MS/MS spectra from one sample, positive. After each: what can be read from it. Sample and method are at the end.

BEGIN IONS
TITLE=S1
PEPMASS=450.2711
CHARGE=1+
415.2338 37 C21H35O8+ (loss of H2O + NH3)
259.1541 7 C13H23O5+
245.1389 100 C12H21O5+
227.1283 61 C12H19O4+
213.1120 11 C11H17O4+
189.1125 59 C9H17O4+
175.0969 15 C8H15O4+
171.1021 7 C9H15O3+
157.0863 12 C8H13O3+
139.0757 9 C8H11O2+
125.0964 31 C8H13O+
111.0806 18 C7H11O+
97.1014 18 C7H13+
83.0858 21 C6H11+
END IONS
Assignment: Ion formula probably C21H40NO9+. tR 8.7 min.

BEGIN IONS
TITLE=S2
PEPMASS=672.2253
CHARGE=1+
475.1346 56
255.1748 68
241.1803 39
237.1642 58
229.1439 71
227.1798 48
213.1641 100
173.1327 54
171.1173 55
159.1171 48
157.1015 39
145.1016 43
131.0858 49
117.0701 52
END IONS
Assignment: Low-mass fragments fit 173.1327 C13H17+, 171.1173 C13H15+, 159.1171 C12H15+, 157.1015 C12H13+, 145.1016 C11H13+, 131.0858 C10H11+, 117.0701 C9H9+. Candidate ion formulas, none certain: C28H38N3O16+ (score 0.23, explains 100%). tR 8.8 min.

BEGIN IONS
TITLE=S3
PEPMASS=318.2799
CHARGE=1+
318.2803 100 C21H36NO+ (precursor)
301.1804 2
226.2170 29 C14H28NO+ (loss of C7H8)
183.1747 7 C12H23O+
113.0963 7 C7H13O+
91.0544 46 C7H7+
85.1014 3 C6H13+
END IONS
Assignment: Ion C21H36NO+, likely [M]+ of C21H36NO; structure open. Likely class: Benzene and substituted derivatives. (p = 0.86). tR 8.8 min.
Structure candidates for C21H36NO [M]+, most likely first: CCCCCCC(=O)CCCCC[N+](C)(C)Cc1ccccc1 (in silico) (0.18); none of these (0.82)

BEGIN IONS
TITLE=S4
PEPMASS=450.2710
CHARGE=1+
415.2333 74 C21H35O8+ (loss of H2O + NH3)
245.1387 58 C12H21O5+
227.1282 100 C12H19O4+
213.1123 9 C11H17O4+
189.1124 59 C9H17O4+
175.0968 8 C8H15O4+
171.1019 8 C9H15O3+
157.0862 14 C8H13O3+
139.0755 11 C8H11O2+
125.0963 33 C8H13O+
111.0806 20 C7H11O+
107.0857 7 C8H11+
97.1013 20 C7H13+
83.0857 22 C6H11+
END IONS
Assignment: Ion formula probably C21H40NO9+. tR 8.8 min.

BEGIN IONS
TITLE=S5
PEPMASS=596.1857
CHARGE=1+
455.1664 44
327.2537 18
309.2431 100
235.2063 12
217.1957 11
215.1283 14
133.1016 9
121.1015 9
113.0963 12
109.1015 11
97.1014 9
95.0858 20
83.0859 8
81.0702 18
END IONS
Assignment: Mass differences fit C2H8NO4P to 455.1664. Low-mass fragments fit 121.1015 C9H13+, 113.0963 C7H13O+, 109.1015 C8H13+, 97.1014 C7H13+, 95.0858 C7H11+, 83.0859 C6H11+, 81.0702 C6H9+. Candidate ion formulas, none certain: C22H35N3O14P+ (score 0.09, explains 100%). tR 9.0 min.

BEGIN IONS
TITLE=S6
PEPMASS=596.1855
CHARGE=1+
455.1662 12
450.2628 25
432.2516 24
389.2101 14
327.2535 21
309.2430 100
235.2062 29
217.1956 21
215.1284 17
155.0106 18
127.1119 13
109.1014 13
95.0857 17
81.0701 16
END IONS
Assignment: Mass differences fit C2H8NO4P to 455.1662. Low-mass fragments fit 127.1119 C8H15O+, 109.1014 C8H13+, 95.0857 C7H11+, 81.0701 C6H9+. tR 9.2 min.

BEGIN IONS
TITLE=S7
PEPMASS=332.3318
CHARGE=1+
332.3318 100 C23H42N+ (precursor)
300.2690 2
240.2691 26 C16H34N+ (loss of C7H8)
91.0544 44 C7H7+
END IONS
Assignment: [M]+ of C23H42N; a weak lead is Benzyl-dimethyl-tetradecylammonium, CCCCCCCCCCCCCC[N+](C)(C)Cc1ccccc1 or something close to it. Likely class: Benzene and substituted derivatives. (p = 0.64). tR 9.2 min.
Structure candidates for C23H42N [M]+, most likely first: Benzyl-dimethyl-tetradecylammonium, CCCCCCCCCCCCCC[N+](C)(C)Cc1ccccc1 (0.38); none of these (0.62)

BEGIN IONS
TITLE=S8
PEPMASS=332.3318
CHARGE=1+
332.3316 100 C23H42N+ (precursor)
240.2690 27 C16H34N+ (loss of C7H8)
91.0543 46 C7H7+
END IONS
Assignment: [M]+ of C23H42N; a weak lead is Benzyl-dimethyl-tetradecylammonium, CCCCCCCCCCCCCC[N+](C)(C)Cc1ccccc1 or something close to it. Likely class: Benzene and substituted derivatives. (p = 0.64). tR 9.4 min.
Structure candidates for C23H42N [M]+, most likely first: Benzyl-dimethyl-tetradecylammonium, CCCCCCCCCCCCCC[N+](C)(C)Cc1ccccc1 (0.32); none of these (0.68)

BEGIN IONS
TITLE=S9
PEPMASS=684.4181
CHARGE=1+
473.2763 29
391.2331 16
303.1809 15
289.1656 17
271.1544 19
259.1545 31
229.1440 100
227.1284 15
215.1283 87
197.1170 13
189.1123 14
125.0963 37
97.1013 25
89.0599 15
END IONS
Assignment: Candidate ion formulas, none certain: C32H62NO14+ (score 0.58, explains 94%). The first would be C32H58O14 as [M+NH4]+. Under C32H62NO14+: peaks explained: 391.2331 C19H35O8+, 303.1809 C15H27O6+, 289.1656 C14H25O6+, 271.1544 C14H23O5+, 259.1545 C13H23O5+, 229.1440 C12H21O4+, 227.1284 C12H19O4+, 215.1283 C11H19O4+, 197.1170 C11H17O3+, 189.1123 C9H17O4+, 125.0963 C8H13O+, 97.1013 C7H13+, 89.0599 C4H9O2+. tR 9.5 min.

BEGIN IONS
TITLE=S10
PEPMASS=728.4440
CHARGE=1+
289.1652 3
245.1388 5 C12H21O5+
229.1440 100 C12H21O4+
215.1283 11 C11H19O4+
201.1125 52 C10H17O4+
183.1019 5 C10H15O3+
125.0963 9 C8H13O+
97.1014 6 C7H13+
83.0858 5 C6H11+
END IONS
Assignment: Ion C34H66NO15+, likely [M+NH4]+ of C34H62O15; structure open. This scan alone may not settle the call. (p = 0.71). tR 9.5 min.
Structure candidates for C34H62O15 [M+NH4]+, most likely first: O=C(O)CCCCCCCC(=O)OCCOCCOCCOCCOCCOCCOCCOCCOC(=O)CCCCCCCC(=O)O (in silico) (0.10); none of these (0.90)

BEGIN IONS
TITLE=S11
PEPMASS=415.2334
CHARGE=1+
415.2314 67 C21H35O8+ (precursor)
203.1279 35 C10H19O4+
175.0971 20 C8H15O4+
143.0705 100 C7H11O3+
135.0807 20 C9H11O+
133.0861 23
125.0963 82 C8H13O+
111.0806 89 C7H11O+
107.0857 28 C8H11+
97.1014 53 C7H13+
97.0650 19 C6H9O+
89.0599 41 C4H9O2+
83.0858 27 C6H11+
79.0546 24 C6H7+
END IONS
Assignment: Ion formula probably C21H35O8+. (p = 0.58). tR 9.6 min.

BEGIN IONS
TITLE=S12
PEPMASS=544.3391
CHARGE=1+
544.3389 100 C30H46N3O6+ (precursor)
484.3177 61 C28H42N3O4+ (loss of C2H4O2)
424.2970 5 C26H38N3O2+
350.2081 26 C18H28N3O4+
308.1977 3 C16H26N3O3+
290.1876 4 C16H24N3O2+
218.1656 3 C13H20N3+
208.1448 5 C11H18N3O+
124.0871 3 C6H10N3+
110.0715 6 C5H8N3+
107.0857 7 C8H11+
93.0701 8 C7H9+
89.0599 3
84.0559 49 C3H6N3+
END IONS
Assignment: Ion C30H46N3O6+, likely [M+H]+ of C30H45N3O6; structure open. (p = 0.85). tR 9.6 min.

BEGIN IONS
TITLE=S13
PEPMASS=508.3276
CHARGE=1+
508.3280 69 C28H46NO7+ (precursor)
132.1022 18 C6H14NO2+
104.1072 100 C5H14NO+
86.0967 4
END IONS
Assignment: [M+H]+ of C28H45NO7; a weak lead is CCC=CCC=CCC=CCC=CCC=CCC(=O)OCC(O)COC(OCC[N+](C)(C)C)C(=O)[O-] or something close to it. (p = 0.70). tR 9.7 min.
Structure candidates for C28H45NO7 [M+H]+, most likely first: CCC=CCC=CCC=CCC=CCC=CCC(=O)OCC(O)COC(OCC[N+](C)(C)C)C(=O)[O-] (0.70); none of these (0.30)

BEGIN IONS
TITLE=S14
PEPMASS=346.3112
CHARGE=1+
346.3130 100 C23H40NO+ (precursor)
254.2483 31 C16H32NO+ (loss of C7H8)
211.2061 7 C14H27O+
155.1432 3 C10H19O+
141.1276 5 C9H17O+
127.1120 3 C8H15O+
123.1170 2
95.0859 2
91.0544 47 C7H7+
81.0702 3 C6H9+
END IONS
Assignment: Ion C23H40NO+, likely [M]+ of C23H40NO; structure open. Likely class: Benzene and substituted derivatives. (p = 0.88). tR 9.9 min.
Structure candidates for C23H40NO [M]+, most likely first: CC(=O)CCCCCCCCCCCC[N+](C)(C)Cc1ccccc1 (0.06); CCCCCCCCCCCC(=O)CC[N+](C)(C)Cc1ccccc1 (in silico) (0.04); CCCCCCCCC(=O)CCCCC[N+](C)(C)Cc1ccccc1 (in silico) (0.03); none of these (0.87)

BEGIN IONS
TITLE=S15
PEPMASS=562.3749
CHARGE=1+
562.3760 48 C32H52NO7+ (precursor)
178.1076 5 C7H16NO4+
132.1020 22 C6H14NO2+
104.1071 100 C5H14NO+
86.0966 5 C5H12N+
END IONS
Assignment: [M+H]+ of C32H51NO7; a weak lead is LDGCC 22:6, CCC=CCC=CCC=CCC=CCC=CCC=CCCC(=O)OCC(O)COC(OCC[N+](C)(C)C)C(=O)[O-] or something close to it. Likely class: Glycerolipids. (p = 0.67). tR 10.2 min.
Structure candidates for C32H51NO7 [M+H]+, most likely first: LDGCC 22:6, CCC=CCC=CCC=CCC=CCC=CCC=CCCC(=O)OCC(O)COC(OCC[N+](C)(C)C)C(=O)[O-] (0.67); CCC=CCC=CCC=CCC=CCC=CCC=CCCC(=O)OC(CO)COC(OCC[N+](C)(C)C)C(=O)[O-] (in silico) (0.03); none of these (0.30)

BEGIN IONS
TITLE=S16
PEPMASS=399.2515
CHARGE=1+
299.1626 37 C12H28O6P+ from *OP(=O)(OCCOCCCC)OCCOCCCC
296.2959 7
199.0734 100 C6H16O5P+
143.0106 17 C2H8O5P+
133.1016 6
125.0001 6 C2H6O4P+
109.1014 9 C8H13+
107.0858 7 C8H11+
101.0963 38 C6H13O+ from *CCOCCCC
98.9844 17 H4O4P+
95.0857 10 C7H11+
89.0600 12 C4H9O2+
83.0858 29 C6H11+
81.0703 6 C6H9+
END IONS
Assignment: Likely Tri(butoxyethyl)phosphate, CCCCOCCOP(=O)(OCCOCCCC)OCCOCCCC (C18H39O7P, [M+H]+). Likely class: Organic phosphoric acids and derivatives. (p = 0.88). tR 10.5 min.
Structure candidates for C18H39O7P [M+H]+, most likely first: Tri(butoxyethyl)phosphate, CCCCOCCOP(=O)(OCCOCCCC)OCCOCCCC (0.88); none of these (0.12)

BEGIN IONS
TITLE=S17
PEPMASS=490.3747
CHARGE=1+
490.3743 70 C26H52NO7+ (precursor)
132.1020 20 C6H14NO2+
104.1070 100 C5H14NO+
86.0966 4
END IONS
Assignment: Likely LDGCC 16:0, CCCCCCCCCCCCCCCC(=O)OCC(O)COC(OCC[N+](C)(C)C)C(=O)[O-] or a close isomer (C26H51NO7, [M+H]+). (p = 0.84). tR 10.7 min.
Structure candidates for C26H51NO7 [M+H]+, most likely first: LDGCC 16:0, CCCCCCCCCCCCCCCC(=O)OCC(O)COC(OCC[N+](C)(C)C)C(=O)[O-] (0.84); none of these (0.16)

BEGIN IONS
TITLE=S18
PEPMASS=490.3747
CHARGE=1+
490.3747 87 C26H52NO7+ (precursor)
132.1021 20 C6H14NO2+
104.1071 100 C5H14NO+
86.0966 4
END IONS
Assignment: Likely LDGCC 16:0, CCCCCCCCCCCCCCCC(=O)OCC(O)COC(OCC[N+](C)(C)C)C(=O)[O-] or a close isomer (C26H51NO7, [M+H]+). (p = 0.84). tR 10.8 min.
Structure candidates for C26H51NO7 [M+H]+, most likely first: LDGCC 16:0, CCCCCCCCCCCCCCCC(=O)OCC(O)COC(OCC[N+](C)(C)C)C(=O)[O-] (0.84); none of these (0.16)

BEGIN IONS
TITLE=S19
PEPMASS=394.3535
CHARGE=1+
377.3269 20 C21H45O5+ (loss of NH3)
227.2010 100
195.1230 94 C8H19O5+
177.1125 11
151.0967 10 C6H15O4+
133.0861 54
107.0704 9 C4H11O3+
89.0599 100
85.1014 16 C6H13+
END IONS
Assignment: Ion C21H48NO5+, likely [M+NH4]+ of C21H44O5; structure open. Likely class: Organooxygen compounds. (p = 0.93). tR 11.1 min.
Structure candidates for C21H44O5 [M+NH4]+, most likely first: 2-[2-[2-(2-tridecoxyethoxy)ethoxy]ethoxy]ethanol, CCCCCCCCCCCCCOCCOCCOCCOCCO (0.13); 2-[2-[2-(2-tridecan-7-yloxyethoxy)ethoxy]ethoxy]ethanol, CCCCCCC(CCCCCC)OCCOCCOCCOCCO (0.06); CCCCCCCCCCCC(C)OCCOCCOCCOCCO (in silico) (0.04); none of these (0.77)

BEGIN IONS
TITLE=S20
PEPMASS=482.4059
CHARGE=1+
465.3799 9 C25H53O7+ (loss of NH3)
422.2787 4
283.1759 44 C12H27O7+
239.1497 4 C10H23O6+
227.2009 11 C14H27O2+
195.1232 4
177.1127 20
133.0862 68
121.1015 3
109.1016 4 C8H13+
95.0858 4 C7H11+
89.0600 100
87.0444 3
85.1015 14 C6H13+
END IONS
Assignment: Ion C25H56NO7+, likely [M+NH4]+ of C25H52O7; structure open. (p = 0.82). tR 11.1 min.
Structure candidates for C25H52O7 [M+NH4]+, most likely first: CCCCCCCCCCCCCOCCOCCOCCOCCOCCOCCO (0.13); CCCCCCCCCCCC(C)OCCOCCOCCOCCOCCOCCO (in silico) (0.07); none of these (0.80)

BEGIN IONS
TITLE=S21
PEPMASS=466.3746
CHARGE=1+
267.1444 8 C11H23O7+
255.2324 100 C16H31O2+
227.2011 11 C14H27O2+
161.0813 5 C7H13O4+
133.0862 7
117.0549 56 C5H9O3+
95.0857 3
89.0600 8
85.1014 12 C6H13+
END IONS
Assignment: Ion C24H52NO7+, likely [M+NH4]+ of C24H48O7; structure open. This scan alone may not settle the call. (p = 0.91). tR 11.1 min.
Structure candidates for C24H48O7 [M+NH4]+, most likely first: CCCCCCCCCCCCCOCCOCCOCCOCCOCC(=O)OC (0.26); none of these (0.74)

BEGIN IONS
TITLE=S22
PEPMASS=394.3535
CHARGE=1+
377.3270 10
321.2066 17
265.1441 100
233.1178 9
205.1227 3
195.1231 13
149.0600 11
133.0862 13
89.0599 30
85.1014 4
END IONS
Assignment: Ion C21H48NO5+, likely [M+NH4]+ of C21H44O5; structure open. Much of the strong signal is not assigned to this ion. tR 11.2 min.

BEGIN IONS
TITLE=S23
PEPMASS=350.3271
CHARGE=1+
333.3008 18 C19H41O4+ (loss of NH3)
318.2153 11
262.1889 15
261.1855 4
234.1577 3
192.1102 4
191.1071 3
163.0756 3
151.0968 80 C6H15O4+
133.0862 28
107.0704 8 C4H11O3+
97.1013 4
89.0599 100
85.1015 19 C6H13+
END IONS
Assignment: [M+NH4]+ of C19H40O4; a weak lead is 2-[2-(2-tridecoxyethoxy)ethoxy]ethanol, CCCCCCCCCCCCCOCCOCCOCCO or something close to it. Likely class: Organooxygen compounds. (p = 0.52). tR 11.2 min.
Structure candidates for C19H40O4 [M+NH4]+, most likely first: 2-[2-(2-tridecoxyethoxy)ethoxy]ethanol, CCCCCCCCCCCCCOCCOCCOCCO (0.52); 2-[2-[2-(11-methyldodecoxy)ethoxy]ethoxy]ethanol, CC(C)CCCCCCCCCCOCCOCCOCCO (0.07); none of these (0.41)

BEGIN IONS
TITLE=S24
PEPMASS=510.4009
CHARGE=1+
510.4026 7 C26H56NO8+ (precursor)
311.1710 13 C13H27O8+
177.1128 6 C8H17O4+
161.0813 10 C7H13O4+
147.1022 3
133.0863 17
117.0550 100 C5H9O3+
103.0756 4 C5H11O2+
103.0393 12 C4H7O3+
89.0600 27 C4H9O2+
87.0444 6 C4H7O2+
85.1015 14 C6H13+
END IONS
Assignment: [M+NH4]+ of C26H52O8; a weak lead is CCCCCCCCCCCCCOCCOCCOCCOCCOCCOCC(=O)OC or something close to it. Likely class: Carboxylic acids and derivatives. (p = 0.52). tR 11.2 min.
Structure candidates for C26H52O8 [M+NH4]+, most likely first: CCCCCCCCCCCCCOCCOCCOCCOCCOCCOCC(=O)OC (0.52); none of these (0.48)

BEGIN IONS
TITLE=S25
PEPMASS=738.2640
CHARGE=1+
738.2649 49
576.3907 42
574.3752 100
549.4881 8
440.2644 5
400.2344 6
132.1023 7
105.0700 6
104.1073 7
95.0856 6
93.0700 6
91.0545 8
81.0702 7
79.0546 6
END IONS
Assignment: Low-mass fragments fit 132.1023 C6H14NO2+, 105.0700 C8H9+, 104.1073 C5H14NO+, 95.0856 C7H11+, 93.0700 C7H9+, 91.0545 C7H7+, 81.0702 C6H9+, 79.0546 C6H7+. tR 11.3 min.

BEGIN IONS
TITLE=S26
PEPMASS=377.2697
377.2707 18 C23H37O4+ (precursor)
345.2436 56 C22H33O3+ (loss of CH4O)
317.2487 10 C21H33O2+ (loss of C2H4O2)
261.1856 100 C17H25O2+
231.1596 26 C12H23O4+
203.1436 10 C14H19O+
191.1071 48 C12H15O2+
153.1277 21 C10H17O+
135.1172 32 C10H15+
107.0858 11 C8H11+
95.0858 9 C7H11+
93.0701 10 C7H9+
85.0651 18 C5H9O+
81.0702 9 C6H9+
END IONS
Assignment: Ion C23H37O4+, likely [M+H]+ of C23H36O4; structure open. (p = 0.89). tR 11.3 min.

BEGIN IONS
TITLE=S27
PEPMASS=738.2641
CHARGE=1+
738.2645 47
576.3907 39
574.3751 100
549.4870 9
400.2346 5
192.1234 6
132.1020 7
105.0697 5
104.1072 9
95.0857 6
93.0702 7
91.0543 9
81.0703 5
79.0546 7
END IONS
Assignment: Low-mass fragments fit 132.1020 C6H14NO2+, 104.1072 C5H14NO+, 95.0857 C7H11+, 93.0702 C7H9+, 91.0543 C7H7+, 79.0546 C6H7+. tR 11.4 min.

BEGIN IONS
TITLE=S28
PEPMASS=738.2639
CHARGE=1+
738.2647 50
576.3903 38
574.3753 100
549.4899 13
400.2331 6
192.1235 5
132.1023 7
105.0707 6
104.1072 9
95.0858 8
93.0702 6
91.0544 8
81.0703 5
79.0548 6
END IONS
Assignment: Low-mass fragments fit 132.1023 C6H14NO2+, 104.1072 C5H14NO+, 95.0858 C7H11+, 93.0702 C7H9+, 91.0544 C7H7+, 81.0703 C6H9+, 79.0548 C6H7+. tR 11.5 min.

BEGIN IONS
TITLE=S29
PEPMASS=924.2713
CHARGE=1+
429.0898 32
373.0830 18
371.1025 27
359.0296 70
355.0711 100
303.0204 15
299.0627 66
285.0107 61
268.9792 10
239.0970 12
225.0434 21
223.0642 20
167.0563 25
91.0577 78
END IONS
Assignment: Reads as siloxane background ion. (p = 0.95). tR 11.5 min.

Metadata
Source given for the study: environmental samples
MS platform: Q Exactive
Material: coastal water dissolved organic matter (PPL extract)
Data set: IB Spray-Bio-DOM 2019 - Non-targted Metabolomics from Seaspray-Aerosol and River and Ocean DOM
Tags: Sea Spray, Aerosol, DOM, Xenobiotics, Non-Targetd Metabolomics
